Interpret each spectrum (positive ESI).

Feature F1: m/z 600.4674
600.4714:3[precursor] 583.4392:7 301.2748:3 257.2476:7[C16H33O2+] 221.1391:3 177.1121:17[C8H17O4+] 133.0859:56[C6H13O3+] 117.0910:7[C6H13O2+] 111.1169:4 107.0704:3 97.1014:4[C7H13+] 89.0597:100[C4H9O2+] 87.0441:8[C4H7O2+] 85.1013:16[C6H13+]
ID: Tentatively CCCCCCCCCCOCC(C)OCC(C)OCCOCCOCCOCCOCCOCCOCCO or a related isomer (C30H62O10, [M+NH4]+). Likely class: Organooxygen compounds. Retention time: 10.9 min.
Candidates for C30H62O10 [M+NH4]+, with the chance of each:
  CCCCCCCCCCOCC(C)OCC(C)OCCOCCOCCOCCOCCOCCOCCO (0.50)
  Polidocanol, CCCCCCCCCCCCOCCOCCOCCOCCOCCOCCOCCOCCOCCO (0.03)
  not listed (0.47)

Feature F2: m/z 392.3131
392.3152:100[precursor] 311.2209:21 203.1273:15 189.1121:17 150.0270:19 149.0231:34 141.0914:10[C8H13O2+] 127.0753:18[C7H11O2+] 125.0965:9[C8H13O+] 111.0806:9[C7H11O+] 109.1014:8[C8H13+] 95.0856:10[C7H11+] 83.0858:9[C6H11+] 81.0700:30[C6H9+]
ID: C22H43NNaO3+; most likely C22H43NO3 as [M+Na]+. No structure assigned. This scan alone may not settle the call. Retention time: 10.7 min.

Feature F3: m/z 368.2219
368.2207:46[precursor] 333.2789:100 228.1961:33 193.1587:43[C13H21O+ loss of C10H9NO2] 175.1480:41[C13H19+ loss of C10H11NO3] 141.1273:28[C9H17O+] 135.1167:27[C10H15+] 121.1012:33[C9H13+] 109.1012:29[C8H13+] 107.0854:26[C8H11+] 95.0855:66[C7H11+] 93.0699:32[C7H9+] 83.0857:29[C6H11+] 81.0700:67[C6H9+]
ID: Ion formula C23H30NO3+; adduct and structure open. Retention time: 10.8 min.

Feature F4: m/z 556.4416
539.4134:7 371.2274:6[C16H35O9+ loss of C12H27N] 301.2734:4[C18H37O3+] 257.2474:6[C16H33O2+] 177.1120:19[C8H17O4+] 133.0858:55[C6H13O3+] 117.0909:8[C6H13O2+] 111.1167:3 107.0703:3 99.1166:3 97.1014:3 89.0597:100[C4H9O2+] 87.0442:5[C4H7O2+] 85.1012:18[C6H13+]
ID: Tentatively Octaethylene glycol monododecyl ether, CCCCCCCCCCCCOCCOCCOCCOCCOCCOCCOCCOCCO or a related isomer (C28H58O9, [M+NH4]+). Likely class: Organooxygen compounds. Retention time: 10.9 min.
Candidates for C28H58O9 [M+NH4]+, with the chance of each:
  Octaethylene glycol monododecyl ether, CCCCCCCCCCCCOCCOCCOCCOCCOCCOCCOCCOCCO (0.58)
  not listed (0.42)

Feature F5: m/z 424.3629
407.3368:23[C22H47O6+ loss of NH3] 257.2477:5 239.1490:17[C10H23O6+ loss of C12H27N] 195.1225:3 177.1121:11 151.0965:4[C6H15O4+] 133.0859:51 111.1168:3 107.0703:4 99.1167:3 97.1012:4[C7H13+] 89.0597:100 87.0441:2 85.1013:17[C6H13+]
ID: Likely Laureth-5, CCCCCCCCCCCCOCCOCCOCCOCCOCCO or a close isomer (C22H46O6, [M+NH4]+). Likely class: Organooxygen compounds. Retention time: 10.9 min.
Candidates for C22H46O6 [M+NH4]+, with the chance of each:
  Laureth-5, CCCCCCCCCCCCOCCOCCOCCOCCOCCO (0.82)
  not listed (0.18)

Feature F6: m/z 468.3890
451.3629:17[C24H51O7+ loss of NH3] 301.2742:3 283.1752:12[C12H27O7+ loss of C12H27N] 257.2475:7[C16H33O2+] 177.1121:14 133.0859:48 117.0908:3 111.1169:3 107.0703:3 99.1168:2 97.1011:3 89.0597:100 87.0441:3 85.1012:17[C6H13+]
ID: C24H54NO7+; most likely C24H50O7 as [M+NH4]+. No structure assigned. Likely class: Organooxygen compounds. Retention time: 10.9 min.
Candidates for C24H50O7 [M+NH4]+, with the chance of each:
  Hexaethylene glycol monododecyl ether, CCCCCCCCCCCCOCCOCCOCCOCCOCCOCCO (0.38)
  CCCCCCCCCCC(C)OCCOCCOCCOCCOCCOCCO (in silico) (0.05)
  not listed (0.57)

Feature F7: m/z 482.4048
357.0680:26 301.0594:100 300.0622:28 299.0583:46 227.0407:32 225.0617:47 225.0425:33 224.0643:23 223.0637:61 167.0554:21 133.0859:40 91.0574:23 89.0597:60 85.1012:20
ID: C25H56NO7+; most likely C25H52O7 as [M+NH4]+. No structure assigned. Retention time: 10.9 min.

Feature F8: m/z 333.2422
333.2411:18[precursor] 315.2324:16[C21H31O2+ loss of H2O] 301.2179:19 273.2209:33[C19H29O+ loss of C2H4O2] 255.2115:24[C19H27+ loss of C2H6O3] 241.2722:9 151.0967:45 147.1169:14[C11H15+ loss of C10H18O3] 133.0861:20 121.1016:10[C9H13+] 95.0854:10[C7H11+] 91.0542:25[C7H7+] 89.0598:100 85.1012:57[C6H13+]
ID: Ion formula C21H33O3+; adduct and structure open. This scan alone may not settle the call. Retention time: 10.9 min.

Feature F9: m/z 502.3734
485.3471:25[C27H49O7+ loss of NH3] 359.2064:45[C18H31O7+ loss of C9H21N] 291.2320:43 247.2057:27[C17H27O+] 209.1174:15[C12H17O3+] 177.1124:18 165.0911:39[C10H13O2+] 149.0962:12[C10H13O+] 147.0805:13[C10H11O+] 133.0859:67 121.0648:56[C8H9O+] 89.0597:100 87.0441:7[C4H7O2+] 85.1013:28[C6H13+]
ID: Tentatively CCCCCCCCCc1ccc(OCCOCCOCCOCCOCCOCCO)cc1 or a related isomer (C27H48O7, [M+NH4]+). Likely class: Benzene and substituted derivatives. Retention time: 10.7 min.
Candidates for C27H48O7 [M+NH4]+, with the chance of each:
  CCCCCCC(C)(C)c1ccc(OCCOCCOCCOCCOCCOCCO)cc1 (0.21)
  CCCCCCCCCc1ccc(OCCOCCOCCOCCOCCOCCO)cc1 (0.14)
  not listed (0.65)

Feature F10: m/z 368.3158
350.2120:41 333.2786:100[C22H37O2+ loss of H2O + NH3] 226.1800:36[C13H24NO2+ loss of C9H18O] 193.1589:42[C13H21O+ loss of C9H21NO2] 175.1480:51[C13H19+ loss of C9H23NO3] 141.1274:39[C9H17O+] 123.1166:31[C9H15+] 121.1012:38[C9H13+] 109.1013:59[C8H13+] 107.0855:41[C8H11+] 95.0855:92[C7H11+] 93.0700:45[C7H9+] 83.0856:39[C6H11+] 81.0700:100[C6H9+]
ID: Tentatively the lipid FA 20:1 amide of glycine (C22H41NO3, [M+H]+). Retention time: 10.8 min.

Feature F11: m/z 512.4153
495.3890:13[C26H55O8+ loss of NH3] 327.2018:8[C14H31O8+ loss of C12H27N] 301.2737:4 257.2477:7[C16H33O2+] 177.1121:15[C8H17O4+] 170.1171:3 133.0859:53[C6H13O3+] 117.0910:7[C6H13O2+] 111.1168:3 99.1167:3 97.1012:5[C7H13+] 89.0597:100[C4H9O2+] 87.0441:4[C4H7O2+] 85.1013:19[C6H13+]
ID: Likely Dodecylheptaglycol, CCCCCCCCCCCCOCCOCCOCCOCCOCCOCCOCCO or a close isomer (C26H54O8, [M+NH4]+). Likely class: Organooxygen compounds. Retention time: 10.9 min.
Candidates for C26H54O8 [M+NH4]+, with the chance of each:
  Dodecylheptaglycol, CCCCCCCCCCCCOCCOCCOCCOCCOCCOCCOCCO (0.70)
  not listed (0.30)

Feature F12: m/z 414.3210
397.2942:9[C23H41O5+ loss of NH3] 291.2319:6 271.1540:100[C14H23O5+ loss of C9H21N] 247.2056:5 209.1172:11[C12H17O3+] 183.1014:5[C10H15O3+] 177.1120:6 165.0910:44[C10H13O2+] 147.0802:5[C10H11O+] 133.0859:25 121.0648:62[C8H9O+] 93.0699:8[C7H9+] 89.0597:48 85.1013:22[C6H13+]
ID: C23H44NO5+; most likely C23H40O5 as [M+NH4]+. No structure assigned. Retention time: 10.7 min.
Candidates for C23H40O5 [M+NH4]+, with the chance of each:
  CCCCCCC(C)(C)c1ccc(OCCOCCOCCOCCO)cc1 (0.30)
  not listed (0.70)

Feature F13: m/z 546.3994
529.3735:20[C29H53O8+ loss of NH3] 403.2325:19[C20H35O8+ loss of C9H21N] 291.2319:38[C19H31O2+] 247.2058:26[C17H27O+] 209.1170:10[C12H17O3+] 177.1122:21 165.0912:22[C10H13O2+] 149.0963:9[C10H13O+] 147.0804:11[C10H11O+] 133.0859:80 121.0648:38[C8H9O+] 89.0598:100 87.0441:11[C4H7O2+] 85.1012:21[C6H13+]
ID: Tentatively CCCCCCCCCc1ccc(OCCOCCOCCOCCOCCOCCOCCO)cc1 or a related isomer (C29H52O8, [M+NH4]+). Likely class: Benzene and substituted derivatives. Retention time: 10.7 min.
Candidates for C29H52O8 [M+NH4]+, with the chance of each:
  CCCCCCCCCc1ccc(OCCOCCOCCOCCOCCOCCOCCO)cc1 (0.22)
  CCCCCCC(C)(C)c1ccc(OCCOCCOCCOCCOCCOCCOCCO)cc1 (0.18)
  not listed (0.60)

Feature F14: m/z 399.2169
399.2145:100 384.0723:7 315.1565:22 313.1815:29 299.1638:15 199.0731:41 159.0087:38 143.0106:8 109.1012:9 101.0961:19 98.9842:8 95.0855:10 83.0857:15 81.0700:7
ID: Fragments with one fitting formula: 109.1012 C8H13+, 101.0961 C6H13O+, 95.0855 C7H11+, 83.0857 C6H11+, 81.0700 C6H9+. Retention time: 10.8 min.

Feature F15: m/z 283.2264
251.2006:100[C16H27O2+ loss of CH4O] 223.2056:44[C15H27O+ loss of C2H4O2] 205.1951:12[C15H25+ loss of C2H6O3] 195.1379:59[C12H19O2+ loss of C5H12O] 167.1431:16[C11H19O+ loss of C6H12O2] 149.1326:9[C11H17+ loss of C6H14O3] 139.0754:48[C8H11O2+ loss of C9H20O] 135.1169:10[C10H15+ loss of C7H16O3] 125.0596:7[C7H9O2+ loss of C10H22O] 121.1012:19[C9H13+ loss of C8H18O3] 109.1011:12[C8H13+ loss of C9H18O3] 95.0855:17[C7H11+ loss of C10H20O3] 93.0698:12[C7H9+ loss of C10H22O3] 81.0701:11[C6H9+]
ID: C17H31O3+; most likely C17H30O3 as [M+H]+. No structure assigned. Retention time: 10.9 min.

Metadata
Source given for the study: environmental samples
Instrument: Q Exactive
Extract: solid phase extraction (PPL), methanol
Material: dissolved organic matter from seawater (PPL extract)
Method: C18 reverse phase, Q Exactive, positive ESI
Project: Lab ETNP 2017 and 2018
Repository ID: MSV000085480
